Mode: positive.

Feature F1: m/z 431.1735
productMz = 130.0720 | h = 82; productMz = 147.1168 | h = 95 | annotation = C11H15+; productMz = 161.0361 | h = 999 | annotation = C6H10O3P+; productMz = 179.0467 | h = 258; productMz = 225.0076 | h = 206 | annotation = C6H11O5P2+; productMz = 243.0180 | h = 141 | annotation = C6H13O6P2+; productMz = 311.2941 | h = 76; productMz = 319.0492 | h = 58 | annotation = C12H17O6P2+; productMz = 375.1118 | h = 112 | annotation = C16H25O6P2+ (C4H8 lost); productMz = 431.1742 | h = 734 | annotation = C20H33O6P2+ (precursor)
Annotation: Ion formula probably C20H33O6P2+. (p = 0.52). Eluted at 10.1 min.
Possible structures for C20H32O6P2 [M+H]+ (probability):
  0.18 COP1OCC2(CO1)COP(Oc1ccc(C(C)(C)C)cc1C(C)(C)C)OC2 (in silico)
  0.82 something else

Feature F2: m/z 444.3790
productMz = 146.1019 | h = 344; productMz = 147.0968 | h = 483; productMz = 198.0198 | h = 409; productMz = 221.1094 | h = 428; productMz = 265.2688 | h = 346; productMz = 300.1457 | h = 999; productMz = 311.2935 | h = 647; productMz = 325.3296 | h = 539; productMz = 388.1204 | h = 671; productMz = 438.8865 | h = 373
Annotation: Likely siloxane background ion. A better scan would help confirm this. (p = 0.93). Eluted at 10.3 min.

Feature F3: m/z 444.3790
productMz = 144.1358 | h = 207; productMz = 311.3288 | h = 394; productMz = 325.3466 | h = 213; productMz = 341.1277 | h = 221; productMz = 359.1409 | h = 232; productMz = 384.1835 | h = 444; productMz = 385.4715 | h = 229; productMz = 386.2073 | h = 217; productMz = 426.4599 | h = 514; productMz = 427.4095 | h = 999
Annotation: Likely siloxane background ion. A better scan would help confirm this. (p = 0.93). Eluted at 10.3 min.

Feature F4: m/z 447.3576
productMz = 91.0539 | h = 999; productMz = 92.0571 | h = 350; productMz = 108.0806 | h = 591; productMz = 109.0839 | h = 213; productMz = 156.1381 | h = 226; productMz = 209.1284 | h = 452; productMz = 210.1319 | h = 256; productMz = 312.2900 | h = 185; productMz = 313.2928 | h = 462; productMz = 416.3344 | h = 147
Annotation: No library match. Formula: undetermined. Low-mass fragments fit 156.1381 C9H18NO+, 108.0806 C7H10N+, 91.0539 C7H7+. Commonly read as 91.0539 (benzyl or tropylium), though other structures fit. Eluted at 10.3 min.

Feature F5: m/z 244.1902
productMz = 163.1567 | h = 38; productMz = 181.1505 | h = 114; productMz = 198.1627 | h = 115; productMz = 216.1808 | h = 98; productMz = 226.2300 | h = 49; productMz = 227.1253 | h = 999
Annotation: Ion formula probably C13H26NO3+. A better scan would help confirm this. Some main peaks are unassigned, so the spectrum may be mixed. Eluted at 10.4 min.

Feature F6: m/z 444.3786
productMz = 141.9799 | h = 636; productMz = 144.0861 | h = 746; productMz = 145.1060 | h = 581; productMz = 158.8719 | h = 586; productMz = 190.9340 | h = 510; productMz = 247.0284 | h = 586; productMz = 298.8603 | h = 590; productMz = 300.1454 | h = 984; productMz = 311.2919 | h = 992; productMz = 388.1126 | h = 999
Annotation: Likely siloxane background ion. A better scan would help confirm this. (p = 0.93). Eluted at 10.4 min.

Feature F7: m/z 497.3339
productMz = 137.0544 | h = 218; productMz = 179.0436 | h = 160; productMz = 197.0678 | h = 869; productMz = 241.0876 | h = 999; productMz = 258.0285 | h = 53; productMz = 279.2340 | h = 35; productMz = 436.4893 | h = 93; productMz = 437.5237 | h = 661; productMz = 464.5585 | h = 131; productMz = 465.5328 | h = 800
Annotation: Composition C28H46N2NaO4+; not identified further. This ion alone may not settle the call. Eluted at 10.6 min.

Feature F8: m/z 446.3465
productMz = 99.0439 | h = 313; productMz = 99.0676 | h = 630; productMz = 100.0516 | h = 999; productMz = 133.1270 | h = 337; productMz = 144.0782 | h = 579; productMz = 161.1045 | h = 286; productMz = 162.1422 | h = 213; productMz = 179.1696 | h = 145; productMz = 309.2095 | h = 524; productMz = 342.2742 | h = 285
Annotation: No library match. Tentative formulas, best first: C24H48NO6+ (56% of fragment height). Low-mass fragments fit 99.0439 C5H7O2+. Eluted at 10.7 min.

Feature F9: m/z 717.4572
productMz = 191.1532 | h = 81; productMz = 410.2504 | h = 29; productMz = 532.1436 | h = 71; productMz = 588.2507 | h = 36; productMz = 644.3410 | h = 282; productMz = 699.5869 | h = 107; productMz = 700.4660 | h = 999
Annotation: Ion formula probably C42H61N4O6+. A better scan would help confirm this. Some main peaks are unassigned, so the spectrum may be mixed. Eluted at 10.7 min.

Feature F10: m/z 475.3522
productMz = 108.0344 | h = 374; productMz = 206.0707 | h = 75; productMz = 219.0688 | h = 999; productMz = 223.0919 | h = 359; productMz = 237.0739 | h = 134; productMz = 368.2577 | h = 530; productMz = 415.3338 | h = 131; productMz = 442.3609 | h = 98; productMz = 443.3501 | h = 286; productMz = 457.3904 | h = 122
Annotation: Composition C28H47N2O4+; not identified further. A better scan would help confirm this. Some main peaks are unassigned, so the spectrum may be mixed. Eluted at 10.7 min.

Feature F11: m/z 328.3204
productMz = 95.0852 | h = 99 | annotation = C7H11+; productMz = 97.1009 | h = 56 | annotation = C7H13+; productMz = 109.1011 | h = 86 | annotation = C8H13+; productMz = 111.1167 | h = 30; productMz = 123.1169 | h = 51 | annotation = C9H15+; productMz = 137.1325 | h = 24; productMz = 267.2682 | h = 66 | annotation = C18H35O+ (C2H7NO lost); productMz = 310.3104 | h = 291 | annotation = C20H40NO+ (H2O lost); productMz = 311.2943 | h = 963 | annotation = C20H39O2+ (NH3 lost); productMz = 328.3210 | h = 999 | annotation = C20H42NO2+ (precursor)
Annotation: [M+H]+ of C20H41NO2; probably NAE 18:0, CCCCCCCCCCCCCCCCCC(=O)NCCO or a near isomer. Class: Organonitrogen compounds. (p = 0.70). Eluted at 10.8 min.
Possible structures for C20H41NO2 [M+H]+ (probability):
  0.70 NAE 18:0, CCCCCCCCCCCCCCCCCC(=O)NCCO
  0.30 something else

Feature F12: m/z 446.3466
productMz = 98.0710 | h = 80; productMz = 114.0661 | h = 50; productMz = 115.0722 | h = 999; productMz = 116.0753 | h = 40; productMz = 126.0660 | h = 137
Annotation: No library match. Formula: undetermined. Low-mass fragments fit 126.0660 C5H8N3O+, 114.0661 C4H8N3O+, 98.0710 C4H8N3+. Eluted at 11.0 min.

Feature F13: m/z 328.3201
productMz = 95.0851 | h = 42 | annotation = C7H11+; productMz = 97.1009 | h = 25 | annotation = C7H13+; productMz = 100.1117 | h = 134 | annotation = C6H14N+; productMz = 109.1009 | h = 32 | annotation = C8H13+; productMz = 123.1165 | h = 21 | annotation = C9H15+; productMz = 215.0702 | h = 23; productMz = 255.2317 | h = 211 | annotation = C16H31O2+ (C4H11N lost); productMz = 310.3098 | h = 99 | annotation = C20H40NO+ (H2O lost); productMz = 311.2940 | h = 373 | annotation = C20H39O2+ (NH3 lost); productMz = 328.3207 | h = 999 | annotation = C20H42NO2+ (precursor)
Annotation: Tentatively NAE 18:0, CCCCCCCCCCCCCCCCCC(=O)NCCO or a related isomer (C20H41NO2, [M+H]+). (p = 0.67). Eluted at 11.0 min.
Possible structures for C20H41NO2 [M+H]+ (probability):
  0.67 NAE 18:0, CCCCCCCCCCCCCCCCCC(=O)NCCO
  0.33 something else

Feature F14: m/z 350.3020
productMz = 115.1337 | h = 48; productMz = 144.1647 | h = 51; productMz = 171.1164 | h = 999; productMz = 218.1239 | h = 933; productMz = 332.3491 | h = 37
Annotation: Composition C20H41NNaO2+; not identified further. This ion alone may not settle the call. Eluted at 11.0 min.

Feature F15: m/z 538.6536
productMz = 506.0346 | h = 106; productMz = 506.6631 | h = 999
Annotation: Likely inorganic or metal-containing ion. (p = 0.65). Eluted at 11.0 min.

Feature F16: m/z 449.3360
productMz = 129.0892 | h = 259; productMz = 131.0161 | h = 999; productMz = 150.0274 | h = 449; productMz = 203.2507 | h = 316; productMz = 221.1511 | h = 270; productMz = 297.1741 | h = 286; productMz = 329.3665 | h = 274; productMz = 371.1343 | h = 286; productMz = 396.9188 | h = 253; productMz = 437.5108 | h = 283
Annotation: Ion formula probably C26H45N2O4+. A better scan would help confirm this. Eluted at 11.2 min.

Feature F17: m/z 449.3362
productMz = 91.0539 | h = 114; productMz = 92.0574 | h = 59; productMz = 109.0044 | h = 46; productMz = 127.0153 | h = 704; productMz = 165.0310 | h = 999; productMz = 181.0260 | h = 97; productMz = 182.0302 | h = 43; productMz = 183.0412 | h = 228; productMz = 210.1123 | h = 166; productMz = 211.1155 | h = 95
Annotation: Ion formula probably C26H45N2O4+. A better scan would help confirm this. Eluted at 11.4 min.

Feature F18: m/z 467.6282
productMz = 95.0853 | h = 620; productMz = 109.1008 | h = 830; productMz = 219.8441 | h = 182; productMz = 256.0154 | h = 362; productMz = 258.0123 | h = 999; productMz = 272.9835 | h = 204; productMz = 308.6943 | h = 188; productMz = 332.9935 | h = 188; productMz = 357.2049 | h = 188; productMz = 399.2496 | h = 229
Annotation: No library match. Formula: undetermined. Low-mass fragments fit 109.1008 C8H13+, 95.0853 C7H11+. Eluted at 11.5 min.

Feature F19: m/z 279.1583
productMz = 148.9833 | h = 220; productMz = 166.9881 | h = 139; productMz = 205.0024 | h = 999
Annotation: Ion formula probably C16H23O4+. Some main peaks are unassigned, so the spectrum may be mixed. Eluted at 11.5 min.

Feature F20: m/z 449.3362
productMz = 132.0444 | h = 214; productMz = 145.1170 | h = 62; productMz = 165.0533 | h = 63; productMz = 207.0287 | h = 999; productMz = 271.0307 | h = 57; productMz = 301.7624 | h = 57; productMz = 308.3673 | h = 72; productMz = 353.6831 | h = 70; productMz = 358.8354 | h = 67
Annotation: Ion formula probably C26H45N2O4+. A better scan would help confirm this. Some main peaks are unassigned, so the spectrum may be mixed. Eluted at 11.6 min.

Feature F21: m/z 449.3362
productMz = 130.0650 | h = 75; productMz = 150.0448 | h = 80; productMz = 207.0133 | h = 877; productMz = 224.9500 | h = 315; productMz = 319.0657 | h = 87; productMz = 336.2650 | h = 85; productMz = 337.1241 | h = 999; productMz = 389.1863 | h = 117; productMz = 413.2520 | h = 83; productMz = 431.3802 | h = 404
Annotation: Ion formula probably C26H45N2O4+. A better scan would help confirm this. Some main peaks are unassigned, so the spectrum may be mixed. Eluted at 11.6 min.

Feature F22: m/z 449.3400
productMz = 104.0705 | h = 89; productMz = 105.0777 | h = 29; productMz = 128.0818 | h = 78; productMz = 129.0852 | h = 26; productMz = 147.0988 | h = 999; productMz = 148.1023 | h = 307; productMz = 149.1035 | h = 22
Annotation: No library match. Formula: undetermined. Low-mass fragments fit 128.0818 C5H10N3O+, 104.0705 C4H10NO2+. Eluted at 11.7 min.

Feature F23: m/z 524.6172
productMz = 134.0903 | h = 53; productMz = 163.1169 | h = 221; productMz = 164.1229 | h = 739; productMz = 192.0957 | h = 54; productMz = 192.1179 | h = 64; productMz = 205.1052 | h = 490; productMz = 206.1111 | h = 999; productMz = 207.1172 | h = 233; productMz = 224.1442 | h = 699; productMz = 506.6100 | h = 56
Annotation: Likely inorganic or metal-containing ion. A better scan would help confirm this. (p = 0.78). Eluted at 11.8 min.

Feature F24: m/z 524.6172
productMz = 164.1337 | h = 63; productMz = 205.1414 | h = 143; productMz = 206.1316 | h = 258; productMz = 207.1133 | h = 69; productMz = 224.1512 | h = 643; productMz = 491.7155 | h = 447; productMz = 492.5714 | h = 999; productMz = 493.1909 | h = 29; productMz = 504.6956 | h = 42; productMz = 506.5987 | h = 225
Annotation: Likely inorganic or metal-containing ion. A better scan would help confirm this. (p = 0.78). Eluted at 11.8 min.

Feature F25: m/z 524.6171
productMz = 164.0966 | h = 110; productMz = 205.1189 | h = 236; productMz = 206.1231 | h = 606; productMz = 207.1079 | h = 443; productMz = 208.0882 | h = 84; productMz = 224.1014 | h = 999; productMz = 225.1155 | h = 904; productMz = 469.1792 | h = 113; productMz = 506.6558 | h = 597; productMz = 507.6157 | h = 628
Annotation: Likely inorganic or metal-containing ion. A better scan would help confirm this. (p = 0.78). Eluted at 12.0 min.

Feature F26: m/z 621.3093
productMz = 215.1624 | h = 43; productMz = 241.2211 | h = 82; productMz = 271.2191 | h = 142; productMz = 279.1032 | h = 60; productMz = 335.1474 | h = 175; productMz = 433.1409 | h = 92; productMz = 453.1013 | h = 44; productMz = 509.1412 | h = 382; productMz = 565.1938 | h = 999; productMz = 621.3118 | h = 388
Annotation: Composition C33H51O7P2+; not identified further. A better scan would help confirm this. Some main peaks are unassigned, so the spectrum may be mixed. Eluted at 12.1 min.

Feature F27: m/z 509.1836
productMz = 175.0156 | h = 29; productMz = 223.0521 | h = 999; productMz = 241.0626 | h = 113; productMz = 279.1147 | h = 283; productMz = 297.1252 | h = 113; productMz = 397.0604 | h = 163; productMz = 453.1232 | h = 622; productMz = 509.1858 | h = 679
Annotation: Likely metal adduct ion. (p = 0.66). Eluted at 12.2 min.

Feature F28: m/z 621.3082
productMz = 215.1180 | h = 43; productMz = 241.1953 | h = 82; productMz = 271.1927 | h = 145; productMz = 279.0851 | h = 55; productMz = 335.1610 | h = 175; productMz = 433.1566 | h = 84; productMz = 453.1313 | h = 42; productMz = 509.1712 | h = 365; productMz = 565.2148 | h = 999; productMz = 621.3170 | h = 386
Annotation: Composition C33H51O7P2+; not identified further. A better scan would help confirm this. Some main peaks are unassigned, so the spectrum may be mixed. Eluted at 12.3 min.

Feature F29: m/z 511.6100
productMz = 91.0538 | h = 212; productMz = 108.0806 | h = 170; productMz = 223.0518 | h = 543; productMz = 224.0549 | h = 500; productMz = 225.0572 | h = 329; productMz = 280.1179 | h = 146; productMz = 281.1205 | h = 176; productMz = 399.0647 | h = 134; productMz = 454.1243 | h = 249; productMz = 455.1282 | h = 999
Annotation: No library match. Formula: undetermined. Low-mass fragments fit 108.0806 C7H10N+, 91.0538 C7H7+. Commonly read as 91.0538 (benzyl or tropylium), though other structures fit. Eluted at 12.3 min.

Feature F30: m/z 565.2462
productMz = 159.0801 | h = 99 | annotation = C11H11O+; productMz = 215.1428 | h = 254 | annotation = C15H19O+; productMz = 223.0516 | h = 659 | annotation = C11H12O3P+; productMz = 271.2055 | h = 331 | annotation = C19H27O+; productMz = 279.1140 | h = 589 | annotation = C15H20O3P+; productMz = 335.1767 | h = 143 | annotation = C19H28O3P+; productMz = 397.0597 | h = 110 | annotation = C17H19O7P2+; productMz = 453.1227 | h = 580 | annotation = C21H27O7P2+; productMz = 509.1848 | h = 999 | annotation = C25H35O7P2+ (C4H8 lost); productMz = 565.2476 | h = 263 | annotation = C29H43O7P2+ (precursor)
Annotation: Ion formula probably C29H43O7P2+. (p = 0.58). Eluted at 12.3 min.

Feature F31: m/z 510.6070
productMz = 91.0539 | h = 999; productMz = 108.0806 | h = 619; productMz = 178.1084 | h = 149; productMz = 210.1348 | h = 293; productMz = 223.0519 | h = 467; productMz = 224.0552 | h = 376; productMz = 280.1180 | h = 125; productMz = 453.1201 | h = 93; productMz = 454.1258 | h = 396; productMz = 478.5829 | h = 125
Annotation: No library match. Formula: undetermined. Precursor loses CH4O to 478.5829. Low-mass fragments fit 108.0806 C7H10N+, 91.0539 C7H7+. Commonly read as 91.0539 (benzyl or tropylium), though other structures fit. Eluted at 12.3 min.

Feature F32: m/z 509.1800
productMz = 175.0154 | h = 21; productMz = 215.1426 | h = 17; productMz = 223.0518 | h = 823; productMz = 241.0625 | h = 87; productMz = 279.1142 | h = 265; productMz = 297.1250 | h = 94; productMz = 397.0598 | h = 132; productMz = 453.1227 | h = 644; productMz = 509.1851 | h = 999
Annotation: Likely metal adduct ion. (p = 0.66). Eluted at 12.3 min.

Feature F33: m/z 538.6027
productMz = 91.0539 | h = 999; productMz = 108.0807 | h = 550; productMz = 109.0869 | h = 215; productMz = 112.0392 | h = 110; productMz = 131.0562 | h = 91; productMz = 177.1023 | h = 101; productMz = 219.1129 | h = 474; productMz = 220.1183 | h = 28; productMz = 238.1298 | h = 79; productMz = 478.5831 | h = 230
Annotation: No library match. Formula: undetermined. Precursor loses C2H4O2 to 478.5831. Low-mass fragments fit 112.0392 C5H6NO2+, 108.0807 C7H10N+, 91.0539 C7H7+. Commonly read as 91.0539 (benzyl or tropylium), though other structures fit. Eluted at 12.4 min.

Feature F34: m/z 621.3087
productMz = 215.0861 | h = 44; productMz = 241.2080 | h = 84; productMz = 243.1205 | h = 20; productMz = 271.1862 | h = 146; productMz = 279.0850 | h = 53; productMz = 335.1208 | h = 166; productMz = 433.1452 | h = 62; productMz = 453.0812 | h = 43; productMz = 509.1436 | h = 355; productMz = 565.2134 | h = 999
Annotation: Composition C33H51O7P2+; not identified further. A better scan would help confirm this. Some main peaks are unassigned, so the spectrum may be mixed. Eluted at 12.4 min.

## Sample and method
Instrument: LTQ Velos ETD
Run type: pooled QC
Method: lipidomics LC-MS/MS positive mode
Project: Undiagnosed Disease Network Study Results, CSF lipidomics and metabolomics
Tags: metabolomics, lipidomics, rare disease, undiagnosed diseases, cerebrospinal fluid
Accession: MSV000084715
